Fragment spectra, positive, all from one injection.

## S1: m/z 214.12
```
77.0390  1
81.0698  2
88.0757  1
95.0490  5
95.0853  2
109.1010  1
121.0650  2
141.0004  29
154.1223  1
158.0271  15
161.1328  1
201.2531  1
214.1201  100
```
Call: Low-mass fragments fit 121.0650 C8H9O+, 95.0853 C7H11+, 95.0490 C6H7O+, 81.0698 C6H9+. tR 7.8 min.

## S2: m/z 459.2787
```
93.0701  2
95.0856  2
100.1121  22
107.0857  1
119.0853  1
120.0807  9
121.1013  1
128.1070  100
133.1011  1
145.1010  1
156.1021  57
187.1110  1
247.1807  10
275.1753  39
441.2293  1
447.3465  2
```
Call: Low-mass fragments fit 156.1021 C8H14NO2+, 128.1070 C7H14NO+, 120.0807 C8H10N+, 100.1121 C6H14N+. tR 7.9 min.

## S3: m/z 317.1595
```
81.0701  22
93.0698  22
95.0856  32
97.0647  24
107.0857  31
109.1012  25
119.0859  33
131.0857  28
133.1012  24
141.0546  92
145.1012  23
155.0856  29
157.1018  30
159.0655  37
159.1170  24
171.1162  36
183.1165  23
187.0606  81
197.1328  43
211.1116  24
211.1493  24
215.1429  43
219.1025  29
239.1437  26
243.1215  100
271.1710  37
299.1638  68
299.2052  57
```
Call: Low-mass fragments fit 157.1018 C12H13+, 141.0546 C7H9O3+, 133.1012 C10H13+, 119.0859 C9H11+, 109.1012 C8H13+, 107.0857 C8H11+, 97.0647 C6H9O+, 95.0856 C7H11+, 93.0698 C7H9+, 81.0701 C6H9+. tR 7.7 min.

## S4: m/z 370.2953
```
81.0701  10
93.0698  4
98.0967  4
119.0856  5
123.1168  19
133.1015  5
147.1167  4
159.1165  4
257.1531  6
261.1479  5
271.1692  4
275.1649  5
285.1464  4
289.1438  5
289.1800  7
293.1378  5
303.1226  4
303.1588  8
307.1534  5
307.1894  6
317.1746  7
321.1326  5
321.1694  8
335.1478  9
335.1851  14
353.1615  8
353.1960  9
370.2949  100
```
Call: Low-mass fragments fit 159.1165 C12H15+, 147.1167 C11H15+, 133.1015 C10H13+, 123.1168 C9H15+, 119.0856 C9H11+, 98.0967 C6H12N+, 93.0698 C7H9+, 81.0701 C6H9+. tR 7.7 min.

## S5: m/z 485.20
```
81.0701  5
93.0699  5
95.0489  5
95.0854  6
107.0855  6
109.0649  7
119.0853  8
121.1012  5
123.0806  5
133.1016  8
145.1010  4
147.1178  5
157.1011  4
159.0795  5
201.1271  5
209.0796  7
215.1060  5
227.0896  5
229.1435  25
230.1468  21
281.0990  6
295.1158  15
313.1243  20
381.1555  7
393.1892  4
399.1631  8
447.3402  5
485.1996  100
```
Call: Low-mass fragments fit 157.1011 C12H13+, 145.1010 C11H13+, 133.1016 C10H13+, 123.0806 C8H11O+, 121.1012 C9H13+, 119.0853 C9H11+, 109.0649 C7H9O+, 107.0855 C8H11+, 95.0854 C7H11+, 95.0489 C6H7O+, 93.0699 C7H9+, 81.0701 C6H9+. tR 7.9 min.

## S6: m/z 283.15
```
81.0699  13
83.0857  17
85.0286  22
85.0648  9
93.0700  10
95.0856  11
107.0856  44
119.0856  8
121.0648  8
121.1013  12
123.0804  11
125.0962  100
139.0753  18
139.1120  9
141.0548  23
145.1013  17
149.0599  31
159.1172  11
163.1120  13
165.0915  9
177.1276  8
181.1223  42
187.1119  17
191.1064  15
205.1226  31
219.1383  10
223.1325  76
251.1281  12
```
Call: Low-mass fragments fit 159.1172 C12H15+, 145.1013 C11H13+, 139.1120 C9H15O+, 125.0962 C8H13O+, 121.1013 C9H13+, 119.0856 C9H11+, 107.0856 C8H11+, 95.0856 C7H11+, 93.0700 C7H9+, 85.0648 C5H9O+, 85.0286 C4H5O2+, 83.0857 C6H11+, 81.0699 C6H9+. tR 8.0 min.

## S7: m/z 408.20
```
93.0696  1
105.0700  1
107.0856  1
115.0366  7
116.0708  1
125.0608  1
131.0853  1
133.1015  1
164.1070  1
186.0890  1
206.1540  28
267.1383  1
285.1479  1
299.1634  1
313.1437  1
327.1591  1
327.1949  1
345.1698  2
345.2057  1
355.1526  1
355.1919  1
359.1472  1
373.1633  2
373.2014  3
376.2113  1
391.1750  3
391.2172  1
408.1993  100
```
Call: No confident match or formula. tR 7.8 min.

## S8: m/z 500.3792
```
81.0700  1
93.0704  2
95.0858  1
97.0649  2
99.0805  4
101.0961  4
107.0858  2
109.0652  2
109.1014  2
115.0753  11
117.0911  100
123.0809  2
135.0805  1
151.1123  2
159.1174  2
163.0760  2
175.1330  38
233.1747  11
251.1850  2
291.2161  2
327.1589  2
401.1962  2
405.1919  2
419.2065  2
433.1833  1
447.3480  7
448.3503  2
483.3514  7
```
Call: Low-mass fragments fit 117.0911 C6H13O2+, 115.0753 C6H11O2+. tR 7.8 min.

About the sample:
Source given for the study: environmental samples
Instrument: Q Exactive
Preparation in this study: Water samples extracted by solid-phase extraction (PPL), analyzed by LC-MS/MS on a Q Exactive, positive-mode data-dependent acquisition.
Setting: coral reef, Moorea
Extract: solid-phase extraction (PPL)
Material: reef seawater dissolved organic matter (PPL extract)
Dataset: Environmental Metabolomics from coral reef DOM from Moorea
